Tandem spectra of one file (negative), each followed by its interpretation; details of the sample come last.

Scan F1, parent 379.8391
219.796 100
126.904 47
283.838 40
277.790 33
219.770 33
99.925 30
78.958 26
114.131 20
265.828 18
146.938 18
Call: Reads as inorganic or metal-containing ion. The spectrum may be mixed. Eluted at 1.4 min. CE 40.

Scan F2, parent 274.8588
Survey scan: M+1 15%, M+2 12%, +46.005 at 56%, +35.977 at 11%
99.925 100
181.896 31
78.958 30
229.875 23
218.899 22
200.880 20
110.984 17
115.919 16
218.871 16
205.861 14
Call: Reads as inorganic or metal-containing ion. Eluted at 1.4 min. CE 40.

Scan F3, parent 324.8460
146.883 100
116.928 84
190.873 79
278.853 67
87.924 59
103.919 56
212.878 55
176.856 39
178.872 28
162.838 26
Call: Reads as inorganic or metal-containing ion. The spectrum may be mixed. Eluted at 1.4 min. CE 40.

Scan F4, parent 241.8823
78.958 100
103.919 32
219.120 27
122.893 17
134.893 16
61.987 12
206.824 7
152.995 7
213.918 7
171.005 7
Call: Reads as inorganic or metal-containing ion. The spectrum may be mixed. Eluted at 1.4 min. CE 40.

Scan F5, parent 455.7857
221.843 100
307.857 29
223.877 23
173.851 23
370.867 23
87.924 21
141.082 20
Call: Reads as inorganic or metal-containing ion. The spectrum may be mixed. Eluted at 1.4 min. CE 40.

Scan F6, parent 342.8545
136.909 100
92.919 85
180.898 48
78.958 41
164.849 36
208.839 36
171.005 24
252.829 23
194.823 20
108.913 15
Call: Reads as inorganic or metal-containing ion. The spectrum may be mixed. Eluted at 1.4 min. CE 40.

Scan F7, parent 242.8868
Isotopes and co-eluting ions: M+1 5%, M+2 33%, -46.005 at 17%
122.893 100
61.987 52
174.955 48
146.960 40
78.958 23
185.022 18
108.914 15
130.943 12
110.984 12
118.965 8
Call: Reads as inorganic or metal-containing ion. Eluted at 1.4 min. CE 40.

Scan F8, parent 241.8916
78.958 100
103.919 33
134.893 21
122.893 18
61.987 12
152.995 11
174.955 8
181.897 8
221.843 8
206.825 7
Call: Reads as inorganic or metal-containing ion. The spectrum may be mixed. Eluted at 1.4 min. CE 40.

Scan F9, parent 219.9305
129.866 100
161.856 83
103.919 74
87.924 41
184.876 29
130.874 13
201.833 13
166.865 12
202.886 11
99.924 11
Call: Reads as inorganic or metal-containing ion. The spectrum may be mixed. Eluted at 1.4 min. CE 40.

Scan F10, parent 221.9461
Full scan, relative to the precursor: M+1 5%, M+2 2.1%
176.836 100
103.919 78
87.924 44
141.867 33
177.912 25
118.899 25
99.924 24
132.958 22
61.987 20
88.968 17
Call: Reads as inorganic or metal-containing ion. Eluted at 1.4 min. CE 40.

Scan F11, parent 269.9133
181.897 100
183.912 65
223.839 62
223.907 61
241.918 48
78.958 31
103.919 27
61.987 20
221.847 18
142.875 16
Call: Reads as inorganic or metal-containing ion. The spectrum may be mixed. Eluted at 1.4 min. CE 40.

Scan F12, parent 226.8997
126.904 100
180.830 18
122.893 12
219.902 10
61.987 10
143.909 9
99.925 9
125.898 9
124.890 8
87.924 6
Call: Reads as inorganic or metal-containing ion. The spectrum may be mixed. Eluted at 1.4 min. CE 40.

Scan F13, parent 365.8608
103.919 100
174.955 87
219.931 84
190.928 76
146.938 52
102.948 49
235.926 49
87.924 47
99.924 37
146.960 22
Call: Reads as inorganic or metal-containing ion. The spectrum may be mixed. Eluted at 1.5 min. CE 40.

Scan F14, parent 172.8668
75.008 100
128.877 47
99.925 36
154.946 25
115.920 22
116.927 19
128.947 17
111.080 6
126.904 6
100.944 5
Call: Reads as inorganic or metal-containing ion. The spectrum may be mixed. Eluted at 1.5 min. CE 40.

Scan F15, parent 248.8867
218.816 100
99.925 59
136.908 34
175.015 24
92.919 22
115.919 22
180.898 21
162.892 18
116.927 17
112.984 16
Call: Reads as inorganic or metal-containing ion. The spectrum may be mixed. Eluted at 1.5 min. CE 40.

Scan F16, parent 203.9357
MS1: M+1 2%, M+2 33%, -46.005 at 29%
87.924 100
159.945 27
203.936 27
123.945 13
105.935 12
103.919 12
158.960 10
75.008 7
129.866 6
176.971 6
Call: Reads as inorganic or metal-containing ion. Eluted at 1.5 min. CE 40.

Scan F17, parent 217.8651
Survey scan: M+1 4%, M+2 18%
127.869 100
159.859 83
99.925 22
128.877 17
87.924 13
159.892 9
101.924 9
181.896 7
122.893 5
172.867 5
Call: Reads as inorganic or metal-containing ion. Eluted at 1.5 min. CE 40.

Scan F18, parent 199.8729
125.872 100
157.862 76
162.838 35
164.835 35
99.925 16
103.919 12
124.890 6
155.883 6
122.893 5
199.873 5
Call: Reads as inorganic or metal-containing ion. The spectrum may be mixed. Eluted at 1.5 min. CE 40.

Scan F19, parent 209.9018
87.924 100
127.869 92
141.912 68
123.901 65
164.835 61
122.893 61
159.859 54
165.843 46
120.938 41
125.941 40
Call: Reads as inorganic or metal-containing ion. The spectrum may be mixed. Eluted at 1.5 min. CE 40.

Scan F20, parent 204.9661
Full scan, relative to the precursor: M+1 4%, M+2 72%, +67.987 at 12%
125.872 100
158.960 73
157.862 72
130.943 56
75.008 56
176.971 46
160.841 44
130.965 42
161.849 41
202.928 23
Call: Reads as inorganic or metal-containing ion. Eluted at 1.5 min. CE 40.

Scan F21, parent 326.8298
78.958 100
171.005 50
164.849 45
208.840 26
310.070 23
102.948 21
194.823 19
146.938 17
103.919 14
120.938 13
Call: Reads as inorganic or metal-containing ion. The spectrum may be mixed. Eluted at 1.5 min. CE 40.

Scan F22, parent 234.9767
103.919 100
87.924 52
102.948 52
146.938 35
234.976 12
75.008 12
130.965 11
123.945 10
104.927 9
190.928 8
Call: Reads as inorganic or metal-containing ion. The spectrum may be mixed. Eluted at 1.5 min. CE 40.

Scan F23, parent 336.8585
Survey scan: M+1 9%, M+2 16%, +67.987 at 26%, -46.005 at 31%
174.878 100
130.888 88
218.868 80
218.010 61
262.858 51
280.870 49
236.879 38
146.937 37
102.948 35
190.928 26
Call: Reads as inorganic or metal-containing ion. Eluted at 1.5 min. CE 40.

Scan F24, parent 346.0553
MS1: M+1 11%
78.958 100 O3P- metaphosphate
346.056 53 C10H13N5O7P- precursor
96.969 20 H2O4P- dihydrogen phosphate
134.046 16 C5H4N5- deprotonated adenine
221.046 13
99.925 13
258.821 12
221.072 10
115.919 7
142.943 6
Call: Likely adenosine 5'-monophosphate, Nc1ncnc2c1ncn2C1OC(COP(=O)(O)O)C(O)C1O (C10H14N5O7P, [M-H]-). Eluted at 1.5 min. CE 40.
Structure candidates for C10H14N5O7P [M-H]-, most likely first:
- adenosine 5'-monophosphate, Nc1ncnc2c1ncn2C1OC(COP(=O)(O)O)C(O)C1O: 0.82
- other: 0.18

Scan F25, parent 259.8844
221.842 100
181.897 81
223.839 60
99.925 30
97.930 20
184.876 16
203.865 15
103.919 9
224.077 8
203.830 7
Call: Reads as inorganic or metal-containing ion. The spectrum may be mixed. Eluted at 1.5 min. CE 40.

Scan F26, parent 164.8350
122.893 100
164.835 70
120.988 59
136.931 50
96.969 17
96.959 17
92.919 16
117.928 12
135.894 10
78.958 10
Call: Reads as inorganic or metal-containing ion. The spectrum may be mixed. Eluted at 1.5 min. CE 40.

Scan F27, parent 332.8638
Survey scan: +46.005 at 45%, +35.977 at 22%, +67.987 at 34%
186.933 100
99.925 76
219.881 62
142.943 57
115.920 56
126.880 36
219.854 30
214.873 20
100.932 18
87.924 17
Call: Reads as inorganic or metal-containing ion. Eluted at 1.5 min. CE 40.

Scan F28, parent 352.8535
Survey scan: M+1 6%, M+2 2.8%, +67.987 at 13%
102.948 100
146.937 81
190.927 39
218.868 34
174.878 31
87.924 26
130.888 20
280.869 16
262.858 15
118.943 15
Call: Reads as inorganic or metal-containing ion. Eluted at 1.5 min. CE 40.

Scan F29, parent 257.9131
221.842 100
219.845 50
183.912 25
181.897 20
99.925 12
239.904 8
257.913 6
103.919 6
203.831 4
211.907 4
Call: Reads as inorganic or metal-containing ion. The spectrum may be mixed. Eluted at 1.5 min. CE 40.

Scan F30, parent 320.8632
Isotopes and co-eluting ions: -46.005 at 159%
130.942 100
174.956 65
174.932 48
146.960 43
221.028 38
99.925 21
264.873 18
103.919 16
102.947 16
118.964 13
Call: Reads as inorganic or metal-containing ion. Eluted at 1.5 min. CE 40.

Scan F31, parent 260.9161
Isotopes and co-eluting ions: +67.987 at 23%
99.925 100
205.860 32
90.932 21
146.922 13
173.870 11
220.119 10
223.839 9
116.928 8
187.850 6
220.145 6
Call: Reads as inorganic or metal-containing ion. Eluted at 1.5 min. CE 40.

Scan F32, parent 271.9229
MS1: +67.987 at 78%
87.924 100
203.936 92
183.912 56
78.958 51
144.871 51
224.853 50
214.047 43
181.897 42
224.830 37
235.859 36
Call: Reads as inorganic or metal-containing ion. Eluted at 1.5 min. CE 40.

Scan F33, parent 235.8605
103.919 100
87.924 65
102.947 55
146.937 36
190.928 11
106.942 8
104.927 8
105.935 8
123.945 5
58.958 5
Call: Reads as inorganic or metal-containing ion. The spectrum may be mixed. Eluted at 1.5 min. CE 40.

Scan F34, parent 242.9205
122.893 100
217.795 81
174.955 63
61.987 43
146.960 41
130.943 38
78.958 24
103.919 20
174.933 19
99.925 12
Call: Reads as inorganic or metal-containing ion. The spectrum may be mixed. Eluted at 1.5 min. CE 40.

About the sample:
Species: Edwardsiella tarda
Instrument: Agilent 6470A
This injection: material: Bacterial cells; strain: ATCC 15947; medium: M9 minimal medium; treatment: control (no arginine); time: 5 h; chromatography: Normal phase; Agilent ZORBAX Eclipse Plus C18 (100 x 2.1 mm, 3.5 µm)
Title: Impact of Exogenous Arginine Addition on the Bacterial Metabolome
